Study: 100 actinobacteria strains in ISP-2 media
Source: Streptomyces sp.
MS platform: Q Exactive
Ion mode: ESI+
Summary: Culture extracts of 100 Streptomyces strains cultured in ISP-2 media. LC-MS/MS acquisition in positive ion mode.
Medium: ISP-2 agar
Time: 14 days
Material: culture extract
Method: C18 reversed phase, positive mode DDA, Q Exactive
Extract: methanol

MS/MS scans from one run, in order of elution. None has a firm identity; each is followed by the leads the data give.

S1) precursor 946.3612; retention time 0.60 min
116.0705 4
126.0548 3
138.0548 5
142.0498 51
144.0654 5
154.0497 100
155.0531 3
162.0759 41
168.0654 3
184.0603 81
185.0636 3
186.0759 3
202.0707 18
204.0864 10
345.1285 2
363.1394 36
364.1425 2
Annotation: Low-mass fragments fit 144.0654 C6H10NO3+, 142.0498 C6H8NO3+.

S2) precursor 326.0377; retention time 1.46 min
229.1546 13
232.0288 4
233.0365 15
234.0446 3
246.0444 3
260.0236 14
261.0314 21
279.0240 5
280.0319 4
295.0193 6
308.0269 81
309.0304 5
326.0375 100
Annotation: [M+H]+ of C11H11N5O3S2, probably Urothion, CSc1c(C(O)CO)sc2nc3nc(N)[nH]c(=O)c3nc12. (p = 0.77).
Peak formulas, by exact mass: m/z 232.0288 C9H6N5OS+ (C2H6O2S lost) | m/z 233.0365 C9H7N5OS+• | m/z 246.0444 C10H8N5OS+ (CH4O2S lost) | m/z 260.0236 C10H6N5O2S+ (CH6OS lost) | m/z 261.0314 C10H7N5O2S+• | m/z 280.0319 C10H10N5OS2+ (CH2O2 lost) | m/z 308.0269 C11H10N5O2S2+ (H2O lost) | m/z 326.0375 C11H12N5O3S2+ (precursor)
Structure candidates for C11H11N5O3S2 [M+H]+, most likely first: Urothion, CSc1c(C(O)CO)sc2nc3nc(N)[nH]c(=O)c3nc12 (77%) | something else (23%)

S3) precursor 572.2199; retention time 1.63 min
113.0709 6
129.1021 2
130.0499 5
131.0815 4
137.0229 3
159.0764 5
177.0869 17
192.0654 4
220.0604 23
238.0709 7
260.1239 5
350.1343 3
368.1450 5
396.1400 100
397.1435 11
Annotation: [M+H]+ of C23H33N5O12; a weak lead is Rhodochelin, CC(OC(=O)C(N)CCCN(O)C=O)C(NC(=O)c1cccc(O)c1O)C(=O)NC(CCCN(O)C=O)C(=O)O or something close to it. (p = 0.52).
Peak formulas, by exact mass: m/z 113.0709 C5H9N2O+ | m/z 130.0499 C5H8NO3+ | m/z 159.0764 C6H11N2O3+ | m/z 177.0869 C6H13N2O4+ | m/z 192.0654 C10H10NO3+ | m/z 220.0604 C11H10NO4+ | m/z 238.0709 C11H12NO5+ | m/z 260.1239 C10H18N3O5+ | m/z 368.1450 C16H22N3O7+ | m/z 396.1400 C17H22N3O8+ (C6H12N2O4 lost)
Structure candidates for C23H33N5O12 [M+H]+, most likely first: Rhodochelin, CC(OC(=O)C(N)CCCN(O)C=O)C(NC(=O)c1cccc(O)c1O)C(=O)NC(CCCN(O)C=O)C(=O)O (40%) | something else (60%)

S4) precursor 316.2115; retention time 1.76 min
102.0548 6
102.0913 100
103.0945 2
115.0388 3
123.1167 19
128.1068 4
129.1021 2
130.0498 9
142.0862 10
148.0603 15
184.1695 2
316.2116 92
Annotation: Tentative composition C16H30NO5+. (p = 0.84).
Peak formulas, by exact mass: m/z 102.0548 C4H8NO2+ | m/z 102.0913 C5H12NO+ | m/z 123.1167 C9H15+ (C7H15NO5 lost) | m/z 130.0498 C5H8NO3+ (C11H22O2 lost) | m/z 142.0862 C7H12NO2+ (C9H18O3 lost) | m/z 148.0603 C5H10NO4+ (C11H20O lost) | m/z 316.2116 C16H30NO5+ (precursor)
Structure candidates for C16H29NO5 [M+H]+, most likely first: CC1(C)CC(OC(=O)CCCC(=O)O)CC(C)(C)N1CCO (in silico) (12%) | something else (88%)

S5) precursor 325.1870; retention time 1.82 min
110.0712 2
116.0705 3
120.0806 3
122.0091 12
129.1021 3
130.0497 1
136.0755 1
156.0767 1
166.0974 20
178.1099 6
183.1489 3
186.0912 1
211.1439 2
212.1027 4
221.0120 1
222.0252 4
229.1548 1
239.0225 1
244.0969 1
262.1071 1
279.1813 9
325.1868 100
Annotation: Likely formula C15H24N4O4 ([M+H]+, ion C15H25N4O4+). (p = 0.83).
Peak formulas, by exact mass: m/z 110.0712 C5H8N3+ | m/z 116.0705 C5H10NO2+ | m/z 120.0806 C8H10N+ | m/z 129.1021 C6H13N2O+ (C9H12N2O3 lost) | m/z 130.0497 C5H8NO3+ (C10H17N3O lost) | m/z 136.0755 C8H10NO+ (C7H15N3O3 lost) | m/z 156.0767 C6H10N3O2+ (C9H15NO2 lost) | m/z 166.0974 C8H12N3O+ (C7H13NO3 lost) | m/z 178.1099 C10H14N2O+• | m/z 183.1489 C10H19N2O+ (C5H6N2O3 lost) | m/z 186.0912 C12H12NO+ (C3H13N3O3 lost) | m/z 211.1439 C11H19N2O2+ (C4H6N2O2 lost) | m/z 212.1027 C9H14N3O3+ (C6H11NO lost) | m/z 229.1548 C11H21N2O3+ (C4H4N2O lost) | m/z 279.1813 C14H23N4O2+ (CH2O2 lost) | m/z 325.1868 C15H25N4O4+ (precursor)

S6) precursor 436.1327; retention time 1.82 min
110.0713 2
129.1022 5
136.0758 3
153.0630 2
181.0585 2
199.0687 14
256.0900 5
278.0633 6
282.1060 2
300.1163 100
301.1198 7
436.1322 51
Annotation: [M+Na]+ of C17H23N3O9; a weak lead is CC(O)C(NC(=O)c1cccc(O)c1O)C(=O)NC(CCCN(O)C=O)C(=O)O or something close to it. Likely class: Carboxylic acids and derivatives. (p = 0.52).
Peak formulas, by exact mass: m/z 129.1022 C6H13N2O+ | m/z 199.0687 C6H12N2NaO4+ | m/z 256.0900 C8H15N3NaO5+ (C9H8O4 lost) | m/z 300.1163 C10H19N3NaO6+ (C7H4O3 lost) | m/z 436.1322 C17H23N3NaO9+ (precursor)
Structure candidates for C17H23N3O9 [M+Na]+, most likely first: CC(O)C(NC(=O)c1cccc(O)c1O)C(=O)NC(CCCN(O)C=O)C(=O)O (52%) | something else (48%)

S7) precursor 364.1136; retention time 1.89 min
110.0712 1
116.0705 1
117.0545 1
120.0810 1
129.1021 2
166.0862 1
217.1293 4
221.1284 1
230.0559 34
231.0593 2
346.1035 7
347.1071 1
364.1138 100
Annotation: [M+H]+ of C16H17N3O7, probably 7,8-Didemethyl-8-hydroxy-5-deazariboflavin, O=c1nc2n(CC(O)C(O)C(O)CO)c3cc(O)ccc3cc-2c(=O)[nH]1. (p = 0.79).
Peak formulas, by exact mass: m/z 129.1021 C6H13N2O+ | m/z 230.0559 C11H8N3O3+ (piece *n1c2nc(=O)[nH]c(=O)c-2cc2ccc(O)cc21) | m/z 346.1035 C16H16N3O6+ (H2O lost) | m/z 364.1138 C16H18N3O7+ (precursor)
Structure candidates for C16H17N3O7 [M+H]+, most likely first: 7,8-Didemethyl-8-hydroxy-5-deazariboflavin, O=c1nc2n(CC(O)C(O)C(O)CO)c3cc(O)ccc3cc-2c(=O)[nH]1 (79%) | something else (21%)

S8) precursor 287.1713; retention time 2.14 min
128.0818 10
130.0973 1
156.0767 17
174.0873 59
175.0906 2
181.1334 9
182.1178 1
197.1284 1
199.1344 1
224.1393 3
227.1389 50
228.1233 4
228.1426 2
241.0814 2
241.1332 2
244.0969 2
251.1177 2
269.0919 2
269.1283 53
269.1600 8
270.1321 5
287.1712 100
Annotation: Likely formula C12H22N4O4 ([M+H]+, ion C12H23N4O4+). Likely class: Carboxylic acids and derivatives. (p = 0.82).
Peak formulas, by exact mass: m/z 128.0818 C5H10N3O+ (C7H13NO3 lost) | m/z 156.0767 C6H10N3O2+ (C6H13NO2 lost) | m/z 174.0873 C6H12N3O3+ (C6H11NO lost) | m/z 181.1334 C10H17N2O+ (C2H6N2O3 lost) | m/z 224.1393 C11H18N3O2+ (CH5NO2 lost) | m/z 227.1389 C11H19N2O3+ (CH4N2O lost) | m/z 228.1233 C11H18NO4+ (CH5N3 lost) | m/z 269.1600 C12H21N4O3+ (H2O lost) | m/z 287.1712 C12H23N4O4+ (precursor)

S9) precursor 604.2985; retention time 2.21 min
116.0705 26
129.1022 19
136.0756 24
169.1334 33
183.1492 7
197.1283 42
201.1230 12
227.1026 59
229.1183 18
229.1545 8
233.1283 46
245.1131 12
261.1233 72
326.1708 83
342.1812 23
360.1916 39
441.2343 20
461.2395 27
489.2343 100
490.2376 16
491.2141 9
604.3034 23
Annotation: [M+H]+ of C29H41N5O9; probably beta-casochemotide-1, CC(C)C(NC(=O)C1CCCN1C(=O)C(N)Cc1ccc(O)cc1)C(=O)NC(CCC(=O)O)C(=O)N1CCCC1C(=O)O or a near isomer. (p = 0.72).
Peak formulas, by exact mass: m/z 116.0705 C5H10NO2+ | m/z 129.1022 C6H13N2O+ | m/z 136.0756 C8H10NO+ | m/z 169.1334 C9H17N2O+ | m/z 183.1492 C10H19N2O+ | m/z 197.1283 C10H17N2O2+ | m/z 201.1230 C9H17N2O3+ | m/z 227.1026 C10H15N2O4+ | m/z 229.1183 C10H17N2O4+ | m/z 229.1545 C11H21N2O3+ | m/z 233.1283 C13H17N2O2+ | m/z 245.1131 C10H17N2O5+ | m/z 261.1233 C14H17N2O3+ | m/z 326.1708 C15H24N3O5+ | m/z 342.1812 C19H24N3O3+ | m/z 360.1916 C19H26N3O4+ | m/z 441.2343 C20H33N4O7+ (C9H9NO2 lost) | m/z 461.2395 C23H33N4O6+ (C6H9NO3 lost) | m/z 489.2343 C24H33N4O7+ (C5H9NO2 lost) | m/z 491.2141 C23H31N4O8+ (C6H11NO lost) | m/z 604.3034 C29H42N5O9+ (precursor)
Structure candidates for C29H41N5O9 [M+H]+, most likely first: beta-casochemotide-1, CC(C)C(NC(=O)C1CCCN1C(=O)C(N)Cc1ccc(O)cc1)C(=O)NC(CCC(=O)O)C(=O)N1CCCC1C(=O)O (72%) | something else (28%)

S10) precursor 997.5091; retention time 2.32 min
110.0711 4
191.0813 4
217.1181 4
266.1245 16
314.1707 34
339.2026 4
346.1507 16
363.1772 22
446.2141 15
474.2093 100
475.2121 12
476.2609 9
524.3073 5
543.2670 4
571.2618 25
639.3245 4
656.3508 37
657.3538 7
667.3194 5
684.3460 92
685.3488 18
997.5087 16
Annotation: Likely formula C46H68N12O13 ([M+H]+, ion C46H69N12O13+). (p = 0.73).
Peak formulas, by exact mass: m/z 110.0711 C5H8N3+ | m/z 191.0813 C10H11N2O2+ | m/z 217.1181 C9H17N2O4+ | m/z 997.5087 C46H69N12O13+ (precursor)
Structure candidates for C46H68N12O13 [M+H]+, most likely first: CC(C)CC(NC(=O)C1CCCN1C(=O)C(CCC(N)=O)NC(=O)C(Cc1cnc[nH]1)NC(=O)C1CCCN1C(=O)C1CCC(=O)N1)C(=O)N1CCCC1C(=O)N1CCCC1C(=O)NC(C(=O)O)C(C)O (in silico) (8%) | CCC(C)C(NC(=O)C1CCCN1C(=O)C(CCC(N)=O)NC(=O)C(Cc1cnc[nH]1)NC(=O)C1CCCN1C(=O)C1CCC(=O)N1)C(=O)N1CCCC1C(=O)N1CCCC1C(=O)NC(C(=O)O)C(C)O (in silico) (3%) | something else (89%)

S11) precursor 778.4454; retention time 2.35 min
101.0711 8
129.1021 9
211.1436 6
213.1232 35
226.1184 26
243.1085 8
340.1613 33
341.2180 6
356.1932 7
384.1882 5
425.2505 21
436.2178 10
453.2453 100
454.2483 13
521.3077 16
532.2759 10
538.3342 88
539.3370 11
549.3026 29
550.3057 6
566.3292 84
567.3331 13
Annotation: [M+H]+ of C36H59N9O10; a weak lead is CCC(C)C(NC(=O)C(CC(N)=O)NC(=O)C(CCC(N)=O)NC(=O)C1CCCN1C(=O)C(N)CC(C)C)C(=O)N1CCCC1C(=O)N1CCCC1C(=O)O or something close to it. Likely class: Polypeptides. (p = 0.51).
Peak formulas, by exact mass: m/z 101.0711 C4H9N2O+ | m/z 129.1021 C6H13N2O+ | m/z 211.1436 C11H19N2O2+ | m/z 213.1232 C10H17N2O3+ | m/z 226.1184 C10H16N3O3+ | m/z 532.2759 C26H38N5O7+ | m/z 549.3026 C26H41N6O7+
Structure candidates for C36H59N9O10 [M+H]+, most likely first: CCC(C)C(NC(=O)C(CC(N)=O)NC(=O)C(CCC(N)=O)NC(=O)C1CCCN1C(=O)C(N)CC(C)C)C(=O)N1CCCC1C(=O)N1CCCC1C(=O)O (26%) | something else (74%)

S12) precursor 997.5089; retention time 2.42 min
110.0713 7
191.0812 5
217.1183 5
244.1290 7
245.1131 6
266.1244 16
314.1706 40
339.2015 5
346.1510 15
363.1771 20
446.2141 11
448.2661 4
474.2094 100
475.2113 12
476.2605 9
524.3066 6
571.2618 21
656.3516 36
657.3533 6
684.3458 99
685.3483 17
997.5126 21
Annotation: Likely formula C46H68N12O13 ([M+H]+, ion C46H69N12O13+). (p = 0.72).
Peak formulas, by exact mass: m/z 110.0713 C5H8N3+ | m/z 191.0812 C10H11N2O2+ | m/z 217.1183 C9H17N2O4+ | m/z 244.1290 C10H18N3O4+ | m/z 245.1131 C10H17N2O5+ | m/z 314.1706 C14H24N3O5+ | m/z 997.5126 C46H69N12O13+ (precursor)
Structure candidates for C46H68N12O13 [M+H]+, most likely first: CC(C)CC(NC(=O)C1CCCN1C(=O)C(CCC(N)=O)NC(=O)C(Cc1cnc[nH]1)NC(=O)C1CCCN1C(=O)C1CCC(=O)N1)C(=O)N1CCCC1C(=O)N1CCCC1C(=O)NC(C(=O)O)C(C)O (in silico) (8%) | CCC(C)C(NC(=O)C1CCCN1C(=O)C(CCC(N)=O)NC(=O)C(Cc1cnc[nH]1)NC(=O)C1CCCN1C(=O)C1CCC(=O)N1)C(=O)N1CCCC1C(=O)N1CCCC1C(=O)NC(C(=O)O)C(C)O (in silico) (3%) | something else (89%)

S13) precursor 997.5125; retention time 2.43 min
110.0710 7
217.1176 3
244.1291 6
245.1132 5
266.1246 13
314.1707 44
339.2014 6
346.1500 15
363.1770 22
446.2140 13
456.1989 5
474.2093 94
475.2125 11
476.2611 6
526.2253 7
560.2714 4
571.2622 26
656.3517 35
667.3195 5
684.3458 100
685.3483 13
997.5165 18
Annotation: Likely formula C46H68N12O13 ([M+H]+, ion C46H69N12O13+). (p = 0.72).
Peak formulas, by exact mass: m/z 110.0710 C5H8N3+ | m/z 244.1291 C10H18N3O4+ | m/z 245.1132 C10H17N2O5+ | m/z 997.5165 C46H69N12O13+ (precursor)
Structure candidates for C46H68N12O13 [M+H]+, most likely first: CC(C)CC(NC(=O)C1CCCN1C(=O)C(CCC(N)=O)NC(=O)C(Cc1cnc[nH]1)NC(=O)C1CCCN1C(=O)C1CCC(=O)N1)C(=O)N1CCCC1C(=O)N1CCCC1C(=O)NC(C(=O)O)C(C)O (in silico) (8%) | CCC(C)C(NC(=O)C1CCCN1C(=O)C(CCC(N)=O)NC(=O)C(Cc1cnc[nH]1)NC(=O)C1CCCN1C(=O)C1CCC(=O)N1)C(=O)N1CCCC1C(=O)N1CCCC1C(=O)NC(C(=O)O)C(C)O (in silico) (3%) | something else (89%)

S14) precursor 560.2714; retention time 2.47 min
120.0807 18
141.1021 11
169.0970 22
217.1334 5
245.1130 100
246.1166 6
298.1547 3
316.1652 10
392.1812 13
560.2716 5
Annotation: [M+H]+ of C27H37N5O8; probably CC(N)C(=O)N1CCCC1C(=O)NC(Cc1ccccc1)C(=O)N1CCCC1C(=O)NC(CCC(=O)O)C(=O)O or a near isomer. (p = 0.78).
Peak formulas, by exact mass: m/z 120.0807 C8H10N+ | m/z 141.1021 C7H13N2O+ | m/z 169.0970 C8H13N2O2+ | m/z 217.1334 C13H17N2O+ | m/z 245.1130 C10H17N2O5+ | m/z 316.1652 C17H22N3O3+ | m/z 392.1812 C19H26N3O6+ (C8H12N2O2 lost) | m/z 560.2716 C27H38N5O8+ (precursor)
Structure candidates for C27H37N5O8 [M+H]+, most likely first: CC(N)C(=O)N1CCCC1C(=O)NC(Cc1ccccc1)C(=O)N1CCCC1C(=O)NC(CCC(=O)O)C(=O)O (78%) | something else (22%)

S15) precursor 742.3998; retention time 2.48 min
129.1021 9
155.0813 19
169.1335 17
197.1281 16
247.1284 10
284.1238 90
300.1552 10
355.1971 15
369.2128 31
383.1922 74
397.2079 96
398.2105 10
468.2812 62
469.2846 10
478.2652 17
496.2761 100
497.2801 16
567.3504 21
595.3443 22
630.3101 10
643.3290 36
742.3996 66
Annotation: [M+H]+ of C33H55N7O12; a weak lead is CCC(C)C(NC(=O)C(CCC(=O)O)NC(=O)CNC(=O)C1CCCN1C(=O)C(N)C(C)C)C(=O)NC(C(=O)NC(CCC(=O)O)C(=O)O)C(C)C or something close to it. (p = 0.52).
Peak formulas, by exact mass: m/z 129.1021 C6H13N2O+ | m/z 155.0813 C7H11N2O2+ | m/z 169.1335 C9H17N2O+ | m/z 197.1281 C10H17N2O2+ | m/z 247.1284 C10H19N2O5+ | m/z 284.1238 C12H18N3O5+ | m/z 643.3290 C28H47N6O11+ (C5H9NO lost) | m/z 742.3996 C33H56N7O12+ (precursor)
Structure candidates for C33H55N7O12 [M+H]+, most likely first: CCC(C)C(NC(=O)C(CCC(=O)O)NC(=O)CNC(=O)C1CCCN1C(=O)C(N)C(C)C)C(=O)NC(C(=O)NC(CCC(=O)O)C(=O)O)C(C)C (52%) | CC(C)CC(NC(=O)C(CCC(=O)O)NC(=O)CNC(=O)C1CCCN1C(=O)C(N)C(C)C)C(=O)NC(C(=O)NC(CCC(=O)O)C(=O)O)C(C)C (in silico) (3%) | something else (45%)

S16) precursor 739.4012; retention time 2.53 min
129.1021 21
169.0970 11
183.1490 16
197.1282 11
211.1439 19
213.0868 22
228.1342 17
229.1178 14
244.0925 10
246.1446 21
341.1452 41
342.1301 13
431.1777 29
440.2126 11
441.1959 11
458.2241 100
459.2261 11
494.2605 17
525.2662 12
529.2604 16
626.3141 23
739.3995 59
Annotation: Not annotated.

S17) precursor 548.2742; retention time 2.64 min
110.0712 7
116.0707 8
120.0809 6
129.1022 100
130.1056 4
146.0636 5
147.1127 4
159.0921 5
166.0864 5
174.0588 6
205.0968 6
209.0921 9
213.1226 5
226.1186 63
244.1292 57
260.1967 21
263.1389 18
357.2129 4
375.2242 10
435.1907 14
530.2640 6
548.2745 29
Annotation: Likely formula C26H37N5O8 ([M+H]+, ion C26H38N5O8+). This scan alone may not settle the call. (p = 0.72).
Peak formulas, by exact mass: m/z 110.0712 C5H8N3+ | m/z 116.0707 C5H10NO2+ | m/z 120.0809 C8H10N+ | m/z 129.1022 C6H13N2O+ | m/z 147.1127 C6H15N2O2+ | m/z 159.0921 C10H11N2+ | m/z 166.0864 C9H12NO2+ | m/z 205.0968 C11H13N2O2+ | m/z 209.0921 C10H13N2O3+ | m/z 213.1226 C10H17N2O3+ | m/z 226.1186 C10H16N3O3+ | m/z 244.1292 C10H18N3O4+ | m/z 260.1967 C12H26N3O3+ | m/z 263.1389 C14H19N2O3+ | m/z 357.2129 C16H29N4O5+ (C10H9NO3 lost) | m/z 375.2242 C16H31N4O6+ (C10H7NO2 lost) | m/z 435.1907 C25H27N2O5+ (CH11N3O3 lost) | m/z 548.2745 C26H38N5O8+ (precursor)

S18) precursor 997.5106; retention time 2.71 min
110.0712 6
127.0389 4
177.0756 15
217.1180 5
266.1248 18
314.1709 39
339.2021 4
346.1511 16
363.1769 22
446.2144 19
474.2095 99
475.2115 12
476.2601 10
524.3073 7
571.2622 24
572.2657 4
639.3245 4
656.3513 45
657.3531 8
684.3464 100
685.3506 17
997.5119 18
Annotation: Likely formula C46H68N12O13 ([M+H]+, ion C46H69N12O13+). (p = 0.73).
Peak formulas, by exact mass: m/z 110.0712 C5H8N3+ | m/z 177.0756 C7H13O5+ | m/z 217.1180 C9H17N2O4+ | m/z 997.5119 C46H69N12O13+ (precursor)
Structure candidates for C46H68N12O13 [M+H]+, most likely first: CC(C)CC(NC(=O)C1CCCN1C(=O)C(CCC(N)=O)NC(=O)C(Cc1cnc[nH]1)NC(=O)C1CCCN1C(=O)C1CCC(=O)N1)C(=O)N1CCCC1C(=O)N1CCCC1C(=O)NC(C(=O)O)C(C)O (in silico) (8%) | CCC(C)C(NC(=O)C1CCCN1C(=O)C(CCC(N)=O)NC(=O)C(Cc1cnc[nH]1)NC(=O)C1CCCN1C(=O)C1CCC(=O)N1)C(=O)N1CCCC1C(=O)N1CCCC1C(=O)NC(C(=O)O)C(C)O (in silico) (3%) | something else (89%)

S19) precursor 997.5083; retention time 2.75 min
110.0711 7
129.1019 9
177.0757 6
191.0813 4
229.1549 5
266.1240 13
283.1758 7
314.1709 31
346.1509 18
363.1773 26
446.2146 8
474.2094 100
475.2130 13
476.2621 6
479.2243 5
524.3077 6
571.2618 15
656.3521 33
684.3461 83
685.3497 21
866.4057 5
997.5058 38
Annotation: Likely formula C46H68N12O13 ([M+H]+, ion C46H69N12O13+). (p = 0.72).
Peak formulas, by exact mass: m/z 110.0711 C5H8N3+ | m/z 129.1019 C6H13N2O+ | m/z 177.0757 C7H13O5+ | m/z 191.0813 C10H11N2O2+ | m/z 229.1549 C11H21N2O3+ | m/z 866.4057 C41H56N9O12+ (C5H13N3O lost) | m/z 997.5058 C46H69N12O13+ (precursor)
Structure candidates for C46H68N12O13 [M+H]+, most likely first: CC(C)CC(NC(=O)C1CCCN1C(=O)C(CCC(N)=O)NC(=O)C(Cc1cnc[nH]1)NC(=O)C1CCCN1C(=O)C1CCC(=O)N1)C(=O)N1CCCC1C(=O)N1CCCC1C(=O)NC(C(=O)O)C(C)O (in silico) (8%) | CCC(C)C(NC(=O)C1CCCN1C(=O)C(CCC(N)=O)NC(=O)C(Cc1cnc[nH]1)NC(=O)C1CCCN1C(=O)C1CCC(=O)N1)C(=O)N1CCCC1C(=O)N1CCCC1C(=O)NC(C(=O)O)C(C)O (in silico) (3%) | something else (89%)

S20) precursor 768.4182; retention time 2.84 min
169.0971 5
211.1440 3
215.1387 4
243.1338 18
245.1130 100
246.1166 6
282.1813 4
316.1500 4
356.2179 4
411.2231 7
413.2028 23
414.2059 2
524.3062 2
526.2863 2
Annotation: Tentative composition C35H58N7O12+. (p = 0.71).
Peak formulas, by exact mass: m/z 169.0971 C8H13N2O2+ | m/z 243.1338 C11H19N2O4+ | m/z 245.1130 C10H17N2O5+ | m/z 282.1813 C14H24N3O3+

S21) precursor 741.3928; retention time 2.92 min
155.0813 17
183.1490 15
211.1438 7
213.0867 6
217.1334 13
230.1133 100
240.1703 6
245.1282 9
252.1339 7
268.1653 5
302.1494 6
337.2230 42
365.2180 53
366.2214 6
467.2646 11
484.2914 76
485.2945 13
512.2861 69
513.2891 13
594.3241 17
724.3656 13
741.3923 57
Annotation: [M+H]+ of C36H52N8O9; a weak lead is CCC(C)C(NC(=O)C1CCCN1C(=O)CNC(=O)C1CCCN1C(=O)C(N)Cc1ccccc1)C(=O)N1CCCC1C(=O)NC(CC(N)=O)C(=O)O or something close to it. (p = 0.55).
Peak formulas, by exact mass: m/z 155.0813 C7H11N2O2+ | m/z 183.1490 C10H19N2O+ | m/z 211.1438 C11H19N2O2+ | m/z 213.0867 C9H13N2O4+ | m/z 217.1334 C13H17N2O+ | m/z 230.1133 C9H16N3O4+ | m/z 240.1703 C12H22N3O2+ | m/z 245.1282 C14H17N2O2+ | m/z 252.1339 C12H18N3O3+ | m/z 268.1653 C13H22N3O3+ | m/z 302.1494 C16H20N3O3+ | m/z 594.3241 C27H44N7O8+ (C9H9NO lost) | m/z 724.3656 C36H50N7O9+ (NH3 lost) | m/z 741.3923 C36H53N8O9+ (precursor)
Structure candidates for C36H52N8O9 [M+H]+, most likely first: CCC(C)C(NC(=O)C1CCCN1C(=O)CNC(=O)C1CCCN1C(=O)C(N)Cc1ccccc1)C(=O)N1CCCC1C(=O)NC(CC(N)=O)C(=O)O (55%) | CC(C)CC(NC(=O)C1CCCN1C(=O)CNC(=O)C1CCCN1C(=O)C(N)Cc1ccccc1)C(=O)N1CCCC1C(=O)NC(CC(N)=O)C(=O)O (in silico) (3%) | something else (42%)

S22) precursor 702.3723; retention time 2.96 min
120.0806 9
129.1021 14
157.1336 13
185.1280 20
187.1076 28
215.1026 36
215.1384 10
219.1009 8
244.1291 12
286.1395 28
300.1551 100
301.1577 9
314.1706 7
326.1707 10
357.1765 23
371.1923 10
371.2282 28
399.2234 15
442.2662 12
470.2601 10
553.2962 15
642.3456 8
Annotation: Low-mass fragments fit 157.1336 C8H17N2O+, 120.0806 C8H10N+.
